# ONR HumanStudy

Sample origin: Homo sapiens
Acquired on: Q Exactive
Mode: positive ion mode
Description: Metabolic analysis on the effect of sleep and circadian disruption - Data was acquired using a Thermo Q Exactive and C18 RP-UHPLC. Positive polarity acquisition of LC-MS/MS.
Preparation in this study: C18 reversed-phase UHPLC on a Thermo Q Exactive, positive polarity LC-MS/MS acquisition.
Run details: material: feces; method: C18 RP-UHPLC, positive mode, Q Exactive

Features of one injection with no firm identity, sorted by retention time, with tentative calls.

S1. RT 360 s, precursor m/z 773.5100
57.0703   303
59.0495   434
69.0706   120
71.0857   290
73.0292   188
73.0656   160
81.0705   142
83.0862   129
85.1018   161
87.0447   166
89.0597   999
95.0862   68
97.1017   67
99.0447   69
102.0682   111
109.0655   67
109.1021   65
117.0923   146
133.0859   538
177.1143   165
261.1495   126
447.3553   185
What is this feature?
Best ion formula, uncertain: C45H74O8P+. This ion alone may not settle the call. Estimated probability 0.60.
Peaks:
  57.0703 = C4H9+
  59.0495 = C3H7O+
  69.0706 = C5H9+
  71.0857 = C5H11+
  73.0292 = C3H5O2+
  73.0656 = C4H9O+
  81.0705 = C6H9+
  83.0862 = C6H11+
  85.1018 = C6H13+
  87.0447 = C4H7O2+
  95.0862 = C7H11+
  97.1017 = C7H13+
  99.0447 = C5H7O2+
  109.0655 = C7H9O+
  109.1021 = C8H13+
  117.0923 = C6H13O2+
  261.1495 = C16H21O3+

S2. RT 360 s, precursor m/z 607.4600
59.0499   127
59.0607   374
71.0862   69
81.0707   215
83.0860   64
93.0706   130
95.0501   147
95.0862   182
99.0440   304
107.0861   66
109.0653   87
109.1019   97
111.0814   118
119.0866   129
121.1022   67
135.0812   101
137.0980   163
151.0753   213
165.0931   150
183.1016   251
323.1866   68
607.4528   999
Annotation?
By mass alone: 135.0812 C9H11O+, 119.0866 C9H11+, 111.0814 C7H11O+, 109.1019 C8H13+, 107.0861 C8H11+, 95.0862 C7H11+, 95.0501 C6H7O+, 93.0706 C7H9+, 83.0860 C6H11+, 81.0707 C6H9+, 71.0862 C5H11+, 59.0607 C2H7N2+, 59.0499 C3H7O+.

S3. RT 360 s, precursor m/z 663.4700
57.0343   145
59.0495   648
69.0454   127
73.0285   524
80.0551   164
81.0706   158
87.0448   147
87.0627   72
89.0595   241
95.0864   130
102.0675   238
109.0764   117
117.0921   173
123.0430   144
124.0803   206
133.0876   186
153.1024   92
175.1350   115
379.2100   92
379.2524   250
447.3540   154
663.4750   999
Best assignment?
By mass alone: 117.0921 C6H13O2+, 109.0764 C6H9N2+, 95.0864 C7H11+, 89.0595 C4H9O2+, 87.0448 C4H7O2+, 81.0706 C6H9+, 73.0285 C3H5O2+, 69.0454 C3H5N2+, 59.0495 C3H7O+, 57.0343 C3H5O+. Possible markers: 89.0595 (polyethylene glycol unit).
